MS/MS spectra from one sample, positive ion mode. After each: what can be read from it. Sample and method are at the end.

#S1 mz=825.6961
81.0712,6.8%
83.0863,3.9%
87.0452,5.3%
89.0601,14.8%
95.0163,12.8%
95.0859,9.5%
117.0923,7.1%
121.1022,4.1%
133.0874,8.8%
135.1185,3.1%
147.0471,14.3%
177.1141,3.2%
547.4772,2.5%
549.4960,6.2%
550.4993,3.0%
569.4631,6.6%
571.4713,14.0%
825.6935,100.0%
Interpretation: By mass alone: 121.1022 C9H13+, 95.0859 C7H11+, 89.0601 C4H9O2+, 83.0863 C6H11+. RT = 7.7 min

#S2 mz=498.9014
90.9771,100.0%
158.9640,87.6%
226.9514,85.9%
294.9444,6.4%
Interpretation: Likely salt cluster ion: C7H3O10F6Na6+. RT = 7.7 min

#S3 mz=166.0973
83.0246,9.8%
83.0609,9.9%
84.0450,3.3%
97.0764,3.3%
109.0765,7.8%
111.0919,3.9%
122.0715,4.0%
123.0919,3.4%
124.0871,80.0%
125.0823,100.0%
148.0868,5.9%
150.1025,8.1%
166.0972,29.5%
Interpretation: Likely formula C8H11N3O ([M+H]+, ion C8H12N3O+). RT = 7.7 min

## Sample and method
Listed for the study as a whole: Homo sapiens, environmental samples
MS platform: Orbitrap (Q-Exactive)
Study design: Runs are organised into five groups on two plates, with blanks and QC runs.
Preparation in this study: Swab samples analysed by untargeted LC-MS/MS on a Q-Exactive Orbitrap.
Run details: material: swab
